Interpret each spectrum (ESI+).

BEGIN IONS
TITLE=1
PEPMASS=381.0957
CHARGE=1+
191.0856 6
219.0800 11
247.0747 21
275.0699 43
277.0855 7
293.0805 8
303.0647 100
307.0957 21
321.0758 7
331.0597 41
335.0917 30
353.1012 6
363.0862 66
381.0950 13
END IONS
Ion formula probably C21H17O7+. Observed at 4.8 min.

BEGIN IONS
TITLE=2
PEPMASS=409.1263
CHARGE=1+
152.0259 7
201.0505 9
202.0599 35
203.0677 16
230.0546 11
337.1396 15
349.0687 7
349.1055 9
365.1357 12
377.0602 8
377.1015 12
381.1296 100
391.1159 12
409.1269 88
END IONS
Ion C21H22NaO7+, likely [M+Na]+ of C21H22O7; structure open. Observed at 4.8 min.

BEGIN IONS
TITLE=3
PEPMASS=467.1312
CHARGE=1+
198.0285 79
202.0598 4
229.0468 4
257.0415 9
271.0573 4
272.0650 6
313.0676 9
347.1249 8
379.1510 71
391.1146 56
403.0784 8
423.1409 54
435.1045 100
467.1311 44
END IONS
Ion C23H24NaO9+, likely [M+Na]+ of C23H24O9; structure open. Observed at 4.8 min.

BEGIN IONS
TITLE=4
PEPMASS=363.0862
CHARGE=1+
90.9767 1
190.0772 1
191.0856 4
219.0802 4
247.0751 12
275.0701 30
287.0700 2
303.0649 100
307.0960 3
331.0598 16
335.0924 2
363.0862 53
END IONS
Ion formula probably C21H15O6+. Observed at 4.9 min.
Fragment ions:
  363.0862 C21H15O6+ precursor
  331.0598 C20H11O5+
  303.0649 C19H11O4+
  275.0701 C18H11O3+
  247.0751 C17H11O2+

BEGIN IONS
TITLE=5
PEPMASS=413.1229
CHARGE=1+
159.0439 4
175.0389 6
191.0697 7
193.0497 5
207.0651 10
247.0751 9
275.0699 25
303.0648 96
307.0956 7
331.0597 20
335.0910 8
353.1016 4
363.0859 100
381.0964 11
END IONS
The ion is C22H21O8+. Observed at 4.9 min.

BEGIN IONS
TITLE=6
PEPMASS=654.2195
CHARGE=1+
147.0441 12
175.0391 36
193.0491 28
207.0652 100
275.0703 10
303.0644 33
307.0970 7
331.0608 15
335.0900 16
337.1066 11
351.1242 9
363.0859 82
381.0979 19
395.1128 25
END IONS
Ion C33H36NO13+, likely [M+NH4]+ of C33H32O13; structure open. Observed at 4.9 min.
Fragment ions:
  395.1128 C22H19O7+
  381.0979 C21H17O7+
  363.0859 C21H15O6+
  351.1242 C21H19O5+
  331.0608 C20H11O5+
  307.0970 C19H15O4+
  275.0703 C18H11O3+
  207.0652 C11H11O4+
  193.0491 C10H9O4+
  175.0391 C10H7O3+
  147.0441 C9H7O2+

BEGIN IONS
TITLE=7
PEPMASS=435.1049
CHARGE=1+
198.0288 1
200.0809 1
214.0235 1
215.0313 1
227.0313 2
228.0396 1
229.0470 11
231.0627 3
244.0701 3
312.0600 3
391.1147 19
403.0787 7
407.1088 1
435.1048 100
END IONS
The ion is C22H20NaO8+. Observed at 4.9 min.

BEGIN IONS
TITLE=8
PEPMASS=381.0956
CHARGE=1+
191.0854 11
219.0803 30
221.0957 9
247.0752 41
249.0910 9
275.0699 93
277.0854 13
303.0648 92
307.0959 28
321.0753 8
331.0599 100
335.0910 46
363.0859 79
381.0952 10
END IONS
Ion formula probably C21H17O7+. Observed at 4.9 min.
Fragment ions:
  381.0952 C21H17O7+ precursor
  363.0859 C21H15O6+
  331.0599 C20H11O5+
  275.0699 C18H11O3+
  249.0910 C17H13O2+
  247.0752 C17H11O2+
  221.0957 C16H13O+
  219.0803 C16H11O+
  191.0854 C15H11+

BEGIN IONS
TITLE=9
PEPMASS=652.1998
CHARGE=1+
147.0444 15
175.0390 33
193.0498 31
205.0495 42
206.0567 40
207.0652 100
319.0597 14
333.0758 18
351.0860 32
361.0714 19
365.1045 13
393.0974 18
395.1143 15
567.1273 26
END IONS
Ion C33H34NO13+, likely [M+NH4]+ of C33H30O13; structure open. Observed at 5.0 min.
Fragment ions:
  395.1143 C22H19O7+
  393.0974 C22H17O7+
  365.1045 C24H15NO3+•
  361.0714 C21H13O6+
  351.0860 C20H15O6+
  333.0758 C20H13O5+
  207.0652 C11H11O4+
  205.0495 C11H9O4+
  193.0498 C10H9O4+
  175.0390 C10H7O3+
  147.0444 C9H7O2+

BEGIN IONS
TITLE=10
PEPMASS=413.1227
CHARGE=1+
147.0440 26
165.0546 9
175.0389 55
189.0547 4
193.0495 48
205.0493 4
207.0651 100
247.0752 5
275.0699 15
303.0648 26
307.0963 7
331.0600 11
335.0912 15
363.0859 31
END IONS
Ion formula probably C22H21O8+. Observed at 5.0 min.
Fragment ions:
  335.0912 C20H15O5+
  331.0600 C20H11O5+
  307.0963 C19H15O4+
  247.0752 C17H11O2+
  207.0651 C11H11O4+
  205.0493 C11H9O4+
  193.0495 C10H9O4+
  189.0547 C11H9O3+
  175.0389 C10H7O3+
  165.0546 C9H9O3+
  147.0440 C9H7O2+

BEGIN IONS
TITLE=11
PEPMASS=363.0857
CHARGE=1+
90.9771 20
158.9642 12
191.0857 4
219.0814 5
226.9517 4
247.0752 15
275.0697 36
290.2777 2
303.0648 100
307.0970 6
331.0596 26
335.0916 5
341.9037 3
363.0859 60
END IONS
Ion formula probably C21H15O6+. Observed at 5.0 min.

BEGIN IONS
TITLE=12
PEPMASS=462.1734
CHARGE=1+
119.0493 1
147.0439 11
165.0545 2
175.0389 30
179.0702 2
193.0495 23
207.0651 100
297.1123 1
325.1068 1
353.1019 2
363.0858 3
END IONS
Ion C23H28NO9+, likely [M+NH4]+ of C23H24O9; structure open. Observed at 5.0 min.
Fragment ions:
  207.0651 C11H11O4+
  193.0495 C10H9O4+
  175.0389 C10H7O3+
  147.0439 C9H7O2+

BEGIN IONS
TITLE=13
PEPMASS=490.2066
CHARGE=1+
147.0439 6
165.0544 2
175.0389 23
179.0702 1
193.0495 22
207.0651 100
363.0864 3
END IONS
Ion formula probably C25H32NO9+. Observed at 5.0 min.
Fragment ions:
  207.0651 C11H11O4+
  193.0495 C10H9O4+
  175.0389 C10H7O3+
  147.0439 C9H7O2+

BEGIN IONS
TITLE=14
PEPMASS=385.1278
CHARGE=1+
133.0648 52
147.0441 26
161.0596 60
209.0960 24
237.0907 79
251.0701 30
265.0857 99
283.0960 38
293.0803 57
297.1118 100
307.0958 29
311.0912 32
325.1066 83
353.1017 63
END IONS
The ion is C21H21O7+. Observed at 5.0 min.
Fragment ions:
  353.1017 C20H17O6+
  311.0912 C18H15O5+
  265.0857 C17H13O3+
  251.0701 C16H11O3+
  237.0907 C16H13O2+
  209.0960 C15H13O+
  161.0596 C10H9O2+
  147.0441 C9H7O2+
  133.0648 C9H9O+

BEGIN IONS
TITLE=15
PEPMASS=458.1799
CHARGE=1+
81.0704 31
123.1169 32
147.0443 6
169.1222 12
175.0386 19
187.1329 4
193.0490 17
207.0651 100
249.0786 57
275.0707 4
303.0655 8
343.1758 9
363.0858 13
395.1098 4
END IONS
Ion formula probably C24H28NO8+. A better scan would help confirm this. Observed at 5.1 min.
Fragment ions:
  249.0786 C16H11NO2+•
  207.0651 C11H11O4+
  193.0490 C10H9O4+
  187.1329 C10H19O3+
  175.0386 C10H7O3+
  169.1222 C10H17O2+
  147.0443 C9H7O2+
  123.1169 C9H15+
  81.0704 C6H9+

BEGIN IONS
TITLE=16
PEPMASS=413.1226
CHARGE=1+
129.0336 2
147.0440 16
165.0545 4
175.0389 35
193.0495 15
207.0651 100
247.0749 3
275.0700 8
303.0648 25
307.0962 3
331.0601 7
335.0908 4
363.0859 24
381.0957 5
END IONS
Ion formula probably C22H21O8+. Observed at 5.1 min.
Fragment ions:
  363.0859 C21H15O6+
  331.0601 C20H11O5+
  275.0700 C18H11O3+
  207.0651 C11H11O4+
  193.0495 C10H9O4+
  175.0389 C10H7O3+
  165.0545 C9H9O3+
  147.0440 C9H7O2+

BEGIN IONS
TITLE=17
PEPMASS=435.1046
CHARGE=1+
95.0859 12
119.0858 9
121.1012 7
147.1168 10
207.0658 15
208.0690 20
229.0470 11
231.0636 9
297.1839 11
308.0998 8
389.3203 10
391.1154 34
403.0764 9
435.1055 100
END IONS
Tentatively Podophyllotoxone, COc1cc(C2c3cc4c(cc3C(=O)C3COC(=O)C32)OCO4)cc(OC)c1OC or a related isomer (C22H20O8, [M+Na]+). Observed at 5.1 min.
Structure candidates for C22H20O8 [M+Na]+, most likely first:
  Podophyllotoxone, COc1cc(C2c3cc4c(cc3C(=O)C3COC(=O)C32)OCO4)cc(OC)c1OC (0.17)
  C=C1C(=O)c2cc3c(cc2C(c2cc(OC)c(OC)c(OC)c2)C1C(=O)O)OCO3 (0.14)
  something else (0.69)
Fragment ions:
  435.1055 C22H20NaO8+ precursor
  391.1154 C21H20NaO6+
  231.0636 C11H12NaO4+
  229.0470 C11H10NaO4+
  207.0658 C11H11O4+
  147.1168 C11H15+
  121.1012 C9H13+
  119.0858 C9H11+
  95.0859 C7H11+

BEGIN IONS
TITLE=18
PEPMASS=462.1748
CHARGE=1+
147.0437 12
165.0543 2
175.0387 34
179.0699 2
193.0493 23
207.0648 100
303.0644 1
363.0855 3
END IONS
Ion C23H28NO9+, likely [M+NH4]+ of C23H24O9; structure open. Observed at 5.1 min.
Fragment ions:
  207.0648 C11H11O4+
  193.0493 C10H9O4+
  175.0387 C10H7O3+
  147.0437 C9H7O2+

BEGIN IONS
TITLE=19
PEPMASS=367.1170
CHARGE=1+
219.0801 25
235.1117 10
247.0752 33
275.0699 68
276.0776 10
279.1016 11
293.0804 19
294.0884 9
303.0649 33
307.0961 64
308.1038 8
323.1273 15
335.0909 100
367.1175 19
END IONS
The ion is C21H19O6+. Observed at 5.1 min.

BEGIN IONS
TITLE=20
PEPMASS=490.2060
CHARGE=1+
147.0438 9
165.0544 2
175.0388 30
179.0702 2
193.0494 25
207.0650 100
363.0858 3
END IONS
Ion formula probably C25H32NO9+. Observed at 5.1 min.
Fragment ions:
  207.0650 C11H11O4+
  193.0494 C10H9O4+
  175.0388 C10H7O3+
  147.0438 C9H7O2+

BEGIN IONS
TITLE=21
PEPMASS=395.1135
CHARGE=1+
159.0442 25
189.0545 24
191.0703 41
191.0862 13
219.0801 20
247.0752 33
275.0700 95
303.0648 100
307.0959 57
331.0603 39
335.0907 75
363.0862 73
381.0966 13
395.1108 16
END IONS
The ion is C22H19O7+. Observed at 5.2 min.
Fragment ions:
  395.1108 C22H19O7+ precursor
  381.0966 C21H17O7+
  363.0862 C21H15O6+
  331.0603 C20H11O5+
  275.0700 C18H11O3+
  247.0752 C17H11O2+
  219.0801 C16H11O+
  191.0862 C15H11+
  191.0703 C11H11O3+
  189.0545 C11H9O3+
  159.0442 C10H7O2+

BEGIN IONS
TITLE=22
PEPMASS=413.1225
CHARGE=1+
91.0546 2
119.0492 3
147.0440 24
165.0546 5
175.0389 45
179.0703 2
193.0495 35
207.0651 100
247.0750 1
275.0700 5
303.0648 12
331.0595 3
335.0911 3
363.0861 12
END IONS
Ion formula probably C22H21O8+. Observed at 5.2 min.
Fragment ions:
  363.0861 C21H15O6+
  275.0700 C18H11O3+
  207.0651 C11H11O4+
  193.0495 C10H9O4+
  175.0389 C10H7O3+
  165.0546 C9H9O3+
  147.0440 C9H7O2+

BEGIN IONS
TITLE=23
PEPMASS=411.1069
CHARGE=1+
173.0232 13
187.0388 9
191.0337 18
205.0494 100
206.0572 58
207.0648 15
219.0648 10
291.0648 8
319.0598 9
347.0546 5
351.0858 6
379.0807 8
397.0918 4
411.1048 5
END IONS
Ion formula probably C22H19O8+. Observed at 5.2 min.
Fragment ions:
  411.1048 C22H19O8+ precursor
  397.0918 C21H17O8+
  219.0648 C12H11O4+
  207.0648 C11H11O4+
  206.0572 C11H10O4+•
  205.0494 C11H9O4+
  191.0337 C10H7O4+
  187.0388 C11H7O3+

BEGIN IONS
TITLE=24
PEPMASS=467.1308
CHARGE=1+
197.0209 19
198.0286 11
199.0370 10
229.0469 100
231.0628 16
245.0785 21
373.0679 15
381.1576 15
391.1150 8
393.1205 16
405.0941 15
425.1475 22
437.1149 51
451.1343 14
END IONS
Ion C23H24NaO9+, likely [M+Na]+ of C23H24O9; structure open. A better scan would help confirm this. Observed at 5.2 min.
Fragment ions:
  405.0941 C21H18NaO7+
  391.1150 C21H20NaO6+
  245.0785 C12H14NaO4+
  231.0628 C11H12NaO4+
  229.0469 C11H10NaO4+
  199.0370 C10H8NaO3+
  198.0286 C10H7NaO3+•
  197.0209 C10H6NaO3+

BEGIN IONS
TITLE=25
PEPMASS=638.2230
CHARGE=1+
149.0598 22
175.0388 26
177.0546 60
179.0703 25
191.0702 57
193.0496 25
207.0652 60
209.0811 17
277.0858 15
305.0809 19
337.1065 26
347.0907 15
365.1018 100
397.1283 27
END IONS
Ion C33H36NO12+, likely [M+NH4]+ of C33H32O12; structure open. Observed at 5.2 min.
Fragment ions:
  397.1283 C22H21O7+
  365.1018 C21H17O6+
  305.0809 C19H13O4+
  277.0858 C18H13O3+
  209.0811 C11H13O4+
  207.0652 C11H11O4+
  193.0496 C10H9O4+
  191.0702 C11H11O3+
  179.0703 C10H11O3+
  177.0546 C10H9O3+
  175.0388 C10H7O3+
  149.0598 C9H9O2+

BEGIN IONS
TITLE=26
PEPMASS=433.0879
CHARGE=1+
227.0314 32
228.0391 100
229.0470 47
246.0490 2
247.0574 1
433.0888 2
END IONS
Ion formula probably C22H18NaO8+. Observed at 5.2 min.
Fragment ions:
  433.0888 C22H18NaO8+ precursor
  229.0470 C11H10NaO4+
  228.0391 C11H9NaO4+•
  227.0314 C11H8NaO4+

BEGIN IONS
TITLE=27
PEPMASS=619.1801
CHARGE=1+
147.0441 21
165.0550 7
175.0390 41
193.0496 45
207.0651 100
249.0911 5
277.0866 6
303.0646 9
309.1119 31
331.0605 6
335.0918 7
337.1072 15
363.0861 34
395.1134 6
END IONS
Ion formula probably C33H31O12+. Observed at 5.2 min.
Fragment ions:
  395.1134 C22H19O7+
  363.0861 C21H15O6+
  337.1072 C20H17O5+
  335.0918 C20H15O5+
  331.0605 C20H11O5+
  309.1119 C19H17O4+
  277.0866 C18H13O3+
  249.0911 C17H13O2+
  207.0651 C11H11O4+
  193.0496 C10H9O4+
  175.0390 C10H7O3+
  165.0550 C9H9O3+
  147.0441 C9H7O2+

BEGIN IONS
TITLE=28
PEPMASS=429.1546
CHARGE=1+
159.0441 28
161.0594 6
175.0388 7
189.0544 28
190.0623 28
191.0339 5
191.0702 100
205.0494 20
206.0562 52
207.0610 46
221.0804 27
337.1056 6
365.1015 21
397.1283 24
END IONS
Ion C23H25O8+, likely [M+H]+ of C23H24O8; structure open. Observed at 5.2 min.
Structure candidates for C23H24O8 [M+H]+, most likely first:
  COC(=O)C=Cc1ccc(OCOc2ccc(C=CC(=O)OC)cc2OC)c(OC)c1 (0.18)
  COC(=O)C=Cc1cc(OC)c2c(c1)C(C(=O)OC)C(c1ccc(OC)c(OC)c1)O2 (0.07)
  something else (0.75)
Fragment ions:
  397.1283 C22H21O7+
  221.0804 C12H13O4+
  205.0494 C11H9O4+
  191.0702 C11H11O3+
  191.0339 C10H7O4+
  190.0623 C11H10O3+•
  189.0544 C11H9O3+
  175.0388 C10H7O3+
  161.0594 C10H9O2+
  159.0441 C10H7O2+

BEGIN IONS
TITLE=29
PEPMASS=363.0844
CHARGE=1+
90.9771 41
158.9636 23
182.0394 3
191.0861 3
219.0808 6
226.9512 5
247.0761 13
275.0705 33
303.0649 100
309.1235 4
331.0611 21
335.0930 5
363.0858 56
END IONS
Ion formula probably C21H15O6+. Observed at 5.2 min.
Fragment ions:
  363.0858 C21H15O6+ precursor
  335.0930 C20H15O5+
  331.0611 C20H11O5+
  303.0649 C19H11O4+
  275.0705 C18H11O3+
  247.0761 C17H11O2+
  219.0808 C16H11O+

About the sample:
Species: Stachytarpheta cayennensis
MS platform: Q Exactive
Sample metadata: extract: methanol-water (4:1); method: C18 reverse phase, positive mode, Q Exactive; material: plant; latitude and longitude as deposited: 21.63 N, 158.04 W
Project: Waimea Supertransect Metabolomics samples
